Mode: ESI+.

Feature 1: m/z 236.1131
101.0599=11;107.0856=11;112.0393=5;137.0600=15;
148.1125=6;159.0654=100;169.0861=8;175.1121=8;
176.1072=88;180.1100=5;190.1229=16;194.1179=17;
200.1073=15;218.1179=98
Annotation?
Tentatively triacetin, CC(=O)OCC(COC(C)=O)OC(C)=O or a related isomer (C9H14O6, [M+NH4]+). RT = 777 s

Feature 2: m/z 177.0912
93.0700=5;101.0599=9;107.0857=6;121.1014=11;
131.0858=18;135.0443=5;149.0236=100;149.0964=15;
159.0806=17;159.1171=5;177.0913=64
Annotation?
Ion formula C11H13O2+; adduct and structure open. RT = 780 s

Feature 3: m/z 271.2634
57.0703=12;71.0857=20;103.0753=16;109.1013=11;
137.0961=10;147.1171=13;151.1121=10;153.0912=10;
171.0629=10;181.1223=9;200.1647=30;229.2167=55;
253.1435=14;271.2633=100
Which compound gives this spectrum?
Likely formula C17H34O2 ([M+H]+, ion C17H35O2+). RT = 781 s

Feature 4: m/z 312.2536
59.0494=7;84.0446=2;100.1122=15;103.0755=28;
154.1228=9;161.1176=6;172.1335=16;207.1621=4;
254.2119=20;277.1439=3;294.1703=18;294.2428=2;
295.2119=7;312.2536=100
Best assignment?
Best ion formula, uncertain: C18H34NO3+. RT = 782 s.
Fragment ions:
- 59.0494 C3H7O+
- 84.0446 C4H6NO+
- 100.1122 C6H14N+
- 103.0755 C5H11O2+
- 154.1228 C9H16NO+
- 161.1176 C8H17O3+
- 172.1335 C9H18NO2+
- 207.1621 C13H21NO+•
- 254.2119 C15H28NO2+ (loss of C3H6O)
- 294.2428 C18H32NO2+ (loss of H2O)
- 312.2536 precursor

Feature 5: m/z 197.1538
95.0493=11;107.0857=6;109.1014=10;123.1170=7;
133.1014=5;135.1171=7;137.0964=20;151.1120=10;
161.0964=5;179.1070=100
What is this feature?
Ion formula C12H21O2+; adduct and structure open. Some main peaks are unassigned, so the spectrum may be mixed. RT = 782 s

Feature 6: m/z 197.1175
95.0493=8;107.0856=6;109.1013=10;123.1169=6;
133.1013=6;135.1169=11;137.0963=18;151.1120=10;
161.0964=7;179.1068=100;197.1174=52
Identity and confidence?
Tentatively Loliolide, CC1(C)CC(O)CC2(C)OC(=O)C=C12 (C11H16O3, [M+H]+). Likely class: Benzofurans. RT = 783 s.
Fragment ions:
- 95.0493 C6H7O+
- 107.0856 C8H11+ (loss of C3H6O3)
- 109.1013 C8H13+ (loss of C3H4O3)
- 123.1169 C9H15+ (loss of C2H2O3)
- 133.1013 C10H13+ (loss of CH2O2 + H2O)
- 135.1169 C10H15+ (loss of CH2O3)
- 137.0963 C9H13O+ (loss of C2H4O2)
- 151.1120 C10H15O+ (loss of CH2O2)
- 161.0964 C11H13O+ (loss of 2 H2O)
- 179.1068 C11H15O2+ (loss of H2O)
- 197.1174 precursor
Chance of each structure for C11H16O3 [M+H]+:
- Loliolide, CC1(C)CC(O)CC2(C)OC(=O)C=C12 (0.68)
- something else (0.32)

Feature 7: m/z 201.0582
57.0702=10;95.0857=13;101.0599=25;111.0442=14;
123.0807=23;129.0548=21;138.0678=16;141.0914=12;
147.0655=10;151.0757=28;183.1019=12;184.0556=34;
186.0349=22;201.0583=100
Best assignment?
Best ion formula, uncertain: C9H13O3S+. The call may need more than this one scan. RT = 785 s.
Fragment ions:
- 57.0702 C4H9+
- 95.0857 C7H11+
- 101.0599 C5H9O2+ (loss of C4H4OS)
- 111.0442 C6H7O2+ (loss of C3H6OS)
- 123.0807 C8H11O+ (loss of CH2O2S)
- 129.0548 C6H9O3+ (loss of C3H4S)
- 138.0678 C8H10O2+•
- 141.0914 C8H13O2+ (loss of COS)
- 151.0757 C9H11O2+ (loss of H2OS)
- 184.0556 C9H12O2S+•
- 186.0349 C8H10O3S+•
- 201.0583 precursor
Chance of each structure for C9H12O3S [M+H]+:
- 1,4-dimethoxy-2-methylsulfinylbenzene, COc1ccc(OC)c(S(C)=O)c1 (0.05)
- 1,2-dimethoxy-4-methylsulfinylbenzene, COc1ccc(S(C)=O)cc1OC (0.05)
- something else (0.90)

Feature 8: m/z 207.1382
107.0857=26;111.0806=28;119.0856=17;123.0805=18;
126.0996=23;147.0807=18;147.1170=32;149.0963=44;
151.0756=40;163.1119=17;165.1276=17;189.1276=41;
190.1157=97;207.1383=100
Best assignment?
Likely formula C13H18O2 ([M+H]+, ion C13H19O2+). RT = 786 s.
Fragment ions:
- 107.0857 C8H11+
- 111.0806 C7H11O+ (loss of C6H8O)
- 119.0856 C9H11+ (loss of C4H8O2)
- 123.0805 C8H11O+ (loss of C5H8O)
- 147.0807 C10H11O+ (loss of C3H8O)
- 147.1170 C11H15+ (loss of C2H4O2)
- 149.0963 C10H13O+ (loss of C3H6O)
- 151.0756 C9H11O2+ (loss of C4H8)
- 163.1119 C11H15O+ (loss of C2H4O)
- 165.1276 C11H17O+ (loss of C2H2O)
- 189.1276 C13H17O+ (loss of H2O)
- 207.1383 precursor

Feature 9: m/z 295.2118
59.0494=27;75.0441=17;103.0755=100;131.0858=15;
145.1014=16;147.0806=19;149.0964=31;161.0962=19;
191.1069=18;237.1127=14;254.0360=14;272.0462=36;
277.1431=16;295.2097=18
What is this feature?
Likely formula C14H30O6 ([M+H]+, ion C14H31O6+). RT = 787 s.
Fragment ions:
- 59.0494 C3H7O+
- 75.0441 C3H7O2+
- 103.0755 C5H11O2+
- 131.0858 C10H11+
- 145.1014 C11H13+
- 147.0806 C10H11O+
- 149.0964 C10H13O+
- 161.0962 C11H13O+
- 295.2097 precursor

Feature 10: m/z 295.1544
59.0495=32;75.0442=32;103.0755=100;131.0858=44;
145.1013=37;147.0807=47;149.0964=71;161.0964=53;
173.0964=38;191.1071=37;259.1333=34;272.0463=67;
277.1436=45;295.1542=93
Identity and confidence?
Likely formula C16H22O5 ([M+H]+, ion C16H23O5+). RT = 788 s.
Fragment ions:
- 59.0495 C3H7O+
- 75.0442 C3H7O2+
- 103.0755 C5H11O2+
- 131.0858 C10H11+
- 145.1013 C11H13+
- 147.0807 C10H11O+
- 149.0964 C10H13O+
- 161.0964 C11H13O+
- 173.0964 C12H13O+
- 191.1071 C12H15O2+
- 259.1333 C16H19O3+ (loss of 2 H2O)
- 277.1436 C16H21O4+ (loss of H2O)
- 295.1542 precursor

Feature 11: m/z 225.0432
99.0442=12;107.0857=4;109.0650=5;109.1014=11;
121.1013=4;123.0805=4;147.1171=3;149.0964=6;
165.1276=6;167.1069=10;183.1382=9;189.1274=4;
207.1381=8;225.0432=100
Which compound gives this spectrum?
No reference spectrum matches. No confident formula. By mass alone: 109.0650 C7H9O+, 99.0442 C5H7O2+. RT = 792 s

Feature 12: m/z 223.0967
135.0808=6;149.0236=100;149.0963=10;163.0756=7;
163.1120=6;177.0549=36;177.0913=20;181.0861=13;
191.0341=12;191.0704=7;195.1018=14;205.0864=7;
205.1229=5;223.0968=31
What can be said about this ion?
[M+H]+ of C12H14O4, probably Diethyl phthalate, CCOC(=O)c1ccccc1C(=O)OCC. RT = 795 s.
Fragment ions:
- 135.0808 C9H11O+ (loss of C3H4O3)
- 149.0236 C8H5O3+ (loss of C4H10O)
- 149.0963 C10H13O+ (loss of C2H2O3)
- 163.0756 C10H11O2+ (loss of C2H4O2)
- 177.0549 C10H9O3+ (loss of C2H6O)
- 177.0913 C11H13O2+ (loss of CH2O2)
- 181.0861 C10H13O3+ (loss of C2H2O)
- 191.0704 C11H11O3+ (loss of CH4O)
- 195.1018 C11H15O3+ (loss of CO)
- 205.0864 C12H13O3+ (loss of H2O)
- 223.0968 precursor
Chance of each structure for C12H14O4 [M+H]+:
- Diethyl phthalate, CCOC(=O)c1ccccc1C(=O)OCC (0.77)
- something else (0.23)

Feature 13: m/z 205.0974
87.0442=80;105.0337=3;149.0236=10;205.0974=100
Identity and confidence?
Likely formula C11H12N2O2 ([M+H]+, ion C11H13N2O2+). RT = 796 s.
Fragment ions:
- 87.0442 C4H7O2+
- 105.0337 C7H5O+
- 205.0974 precursor

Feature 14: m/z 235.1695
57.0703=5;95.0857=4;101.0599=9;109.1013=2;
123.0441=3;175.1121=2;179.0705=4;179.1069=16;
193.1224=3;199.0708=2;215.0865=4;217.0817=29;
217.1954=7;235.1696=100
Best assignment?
Ion formula C15H23O2+; adduct and structure open. RT = 797 s

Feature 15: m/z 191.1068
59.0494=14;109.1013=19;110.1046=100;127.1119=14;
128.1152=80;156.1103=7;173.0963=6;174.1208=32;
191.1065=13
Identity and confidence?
Ion formula C12H15O2+; adduct and structure open. Possibly formed in the source. Some main peaks are unassigned, so the spectrum may be mixed. RT = 797 s

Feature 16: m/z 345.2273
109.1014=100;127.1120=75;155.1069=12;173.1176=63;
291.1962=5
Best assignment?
Best ion formula, uncertain: C18H33O6+. RT = 799 s.
Fragment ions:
- 109.1014 C8H13+
- 127.1120 C8H15O+
- 155.1069 C9H15O2+
- 173.1176 C9H17O3+
- 291.1962 C18H27O3+ (loss of 3 H2O)

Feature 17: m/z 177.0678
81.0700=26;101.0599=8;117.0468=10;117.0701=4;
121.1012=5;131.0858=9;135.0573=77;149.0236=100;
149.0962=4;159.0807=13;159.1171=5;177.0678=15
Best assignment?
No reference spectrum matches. No confident formula. Mass differences fit C2H2O to 135.0573, C2H4O2 to 117.0468. By mass alone: 101.0599 C5H9O2+, 81.0700 C6H9+. RT = 799 s

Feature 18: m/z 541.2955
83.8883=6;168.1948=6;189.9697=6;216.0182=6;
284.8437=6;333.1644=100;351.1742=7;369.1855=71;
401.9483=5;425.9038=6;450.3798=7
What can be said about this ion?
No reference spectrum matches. Tentative formulas, best first: C35H41O5+ 0.56. If right, neutral C35H40O5, [M+H]+. Assuming C35H41O5+: peaks explained: 369.1855 C26H25O2+, 351.1742 C26H23O+, 333.1644 C26H21+. RT = 801 s

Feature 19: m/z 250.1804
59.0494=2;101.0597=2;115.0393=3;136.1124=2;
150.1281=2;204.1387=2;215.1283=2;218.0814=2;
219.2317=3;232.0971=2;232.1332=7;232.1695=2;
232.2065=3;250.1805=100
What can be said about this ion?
Best ion formula, uncertain: C15H24NO2+. RT = 801 s

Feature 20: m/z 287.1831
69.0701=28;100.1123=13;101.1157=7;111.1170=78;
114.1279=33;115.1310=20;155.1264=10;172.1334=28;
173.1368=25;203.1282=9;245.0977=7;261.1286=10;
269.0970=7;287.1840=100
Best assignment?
Ion formula C13H28NaO5+; adduct and structure open. This ion alone may not settle the call. RT = 803 s

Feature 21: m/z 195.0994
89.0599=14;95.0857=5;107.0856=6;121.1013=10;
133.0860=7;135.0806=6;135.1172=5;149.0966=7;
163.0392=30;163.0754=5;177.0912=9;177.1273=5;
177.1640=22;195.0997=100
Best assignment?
Ion formula C9H16NaO3+; adduct and structure open. This ion alone may not settle the call. RT = 804 s

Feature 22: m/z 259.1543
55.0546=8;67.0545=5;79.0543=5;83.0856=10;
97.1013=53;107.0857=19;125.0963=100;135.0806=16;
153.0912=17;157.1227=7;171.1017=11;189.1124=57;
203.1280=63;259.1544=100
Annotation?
Likely formula C13H22O5 ([M+H]+, ion C13H23O5+). Likely class: Fatty Acyls. RT = 810 s.
Fragment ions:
- 55.0546 C4H7+
- 67.0545 C5H7+
- 79.0543 C6H7+
- 83.0856 C6H11+
- 97.1013 C7H13+
- 107.0857 C8H11+
- 125.0963 C8H13O+
- 135.0806 C9H11O+
- 153.0912 C9H13O2+
- 157.1227 C9H17O2+
- 171.1017 C9H15O3+ (loss of C4H8O2)
- 189.1124 C9H17O4+ (loss of C4H6O)
- 203.1280 C10H19O4+ (loss of C3H4O)
- 259.1544 precursor
Chance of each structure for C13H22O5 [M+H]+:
- COC(=O)CCCCCCCC(=O)OCC1CO1 (in silico) (0.05)
- 9-[(3-methyloxiran-2-yl)methoxy]-9-oxononanoic acid, CC1OC1COC(=O)CCCCCCCC(=O)O (0.04)
- 10-(oxiran-2-ylmethoxy)-10-oxodecanoic acid, O=C(O)CCCCCCCCC(=O)OCC1CO1 (0.03)
- something else (0.88)

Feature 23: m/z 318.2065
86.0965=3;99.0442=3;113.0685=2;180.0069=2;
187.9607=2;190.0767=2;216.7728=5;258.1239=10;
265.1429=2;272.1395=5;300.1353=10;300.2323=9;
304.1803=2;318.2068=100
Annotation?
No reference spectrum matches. No confident formula. By mass alone: 99.0442 C5H7O2+, 86.0965 C5H12N+. Possible markers: 86.0965 (leucine or isoleucine immonium). RT = 815 s

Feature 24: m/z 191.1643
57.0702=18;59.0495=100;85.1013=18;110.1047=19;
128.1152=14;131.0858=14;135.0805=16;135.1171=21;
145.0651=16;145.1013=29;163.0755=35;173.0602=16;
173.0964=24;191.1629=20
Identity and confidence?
Likely formula C10H22O3 ([M+H]+, ion C10H23O3+). RT = 816 s

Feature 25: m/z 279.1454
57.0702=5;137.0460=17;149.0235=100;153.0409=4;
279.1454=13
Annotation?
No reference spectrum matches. Tentative formulas, best first: C13H19N4O3+ 0.84. If right, neutral C13H18N4O3, [M+H]+. Assuming C13H19N4O3+: peaks explained: 153.0409 C5H5N4O2+, 149.0235 C8H5O3+, 137.0460 C5H5N4O+, 57.0702 C4H9+. RT = 817 s

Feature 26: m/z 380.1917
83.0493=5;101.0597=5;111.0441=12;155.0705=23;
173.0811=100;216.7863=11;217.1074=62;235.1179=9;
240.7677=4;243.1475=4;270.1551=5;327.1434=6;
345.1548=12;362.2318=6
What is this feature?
[M+NH4]+ of C16H26O9, probably O=C(O)CCCCC(=O)OCCOCCOC(=O)CCCCC(=O)O. Likely class: Carboxylic acids and derivatives. RT = 818 s.
Fragment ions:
- 83.0493 C5H7O+
- 101.0597 C5H9O2+
- 111.0441 C6H7O2+
- 155.0705 C8H11O3+
- 173.0811 C8H13O4+
- 217.1074 C10H17O5+
- 235.1179 C10H19O6+
- 270.1551 C10H24NO7+
- 327.1434 C16H23O7+ (loss of 2 H2O + NH3)
- 345.1548 C16H25O8+ (loss of H2O + NH3)
Chance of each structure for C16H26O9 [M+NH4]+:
- O=C(O)CCCCC(=O)OCCOCCOC(=O)CCCCC(=O)O (0.76)
- something else (0.24)

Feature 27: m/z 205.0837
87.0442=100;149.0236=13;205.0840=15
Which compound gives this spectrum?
Likely formula C10H14O3 ([M+Na]+, ion C10H14NaO3+). This ion alone may not settle the call. RT = 819 s.
Fragment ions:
- 87.0442 C4H7O2+
- 205.0840 precursor

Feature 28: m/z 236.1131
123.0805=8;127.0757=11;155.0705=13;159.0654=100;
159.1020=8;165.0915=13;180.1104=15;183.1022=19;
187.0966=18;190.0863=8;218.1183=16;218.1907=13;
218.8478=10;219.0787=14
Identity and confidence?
Best ion formula, uncertain: C9H18NO6+. RT = 822 s.
Fragment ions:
- 123.0805 C8H11O+
- 127.0757 C7H11O2+
- 155.0705 C8H11O3+ (loss of CH7NO3)
- 159.0654 C7H11O4+ (loss of C2H7NO2)
- 159.1020 C8H15O3+ (loss of CH3NO3)
Chance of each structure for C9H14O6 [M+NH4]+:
- triacetin, CC(=O)OCC(COC(C)=O)OC(C)=O (0.25)
- something else (0.75)

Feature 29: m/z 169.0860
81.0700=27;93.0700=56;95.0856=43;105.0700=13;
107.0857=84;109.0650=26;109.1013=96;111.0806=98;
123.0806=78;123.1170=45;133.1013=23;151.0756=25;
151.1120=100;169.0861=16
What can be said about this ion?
Ion formula C9H13O3+; adduct and structure open. RT = 825 s.
Fragment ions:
- 81.0700 C6H9+ (loss of C3H4O3)
- 93.0700 C7H9+ (loss of C2H4O3)
- 95.0856 C7H11+ (loss of C2H2O3)
- 105.0700 C8H9+ (loss of CH2O2 + H2O)
- 107.0857 C8H11+ (loss of CH2O3)
- 109.0650 C7H9O+ (loss of C2H4O2)
- 111.0806 C7H11O+ (loss of C2H2O2)
- 123.0806 C8H11O+ (loss of CH2O2)
- 151.0756 C9H11O2+ (loss of H2O)
- 169.0861 precursor

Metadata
Source given for the study: environmental samples
Study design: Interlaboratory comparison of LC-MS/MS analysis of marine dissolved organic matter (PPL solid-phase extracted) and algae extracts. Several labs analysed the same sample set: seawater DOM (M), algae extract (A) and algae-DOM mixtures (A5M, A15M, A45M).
Extract: PPL solid-phase extraction
Material: algae extract
Method: laboratory 24
Title: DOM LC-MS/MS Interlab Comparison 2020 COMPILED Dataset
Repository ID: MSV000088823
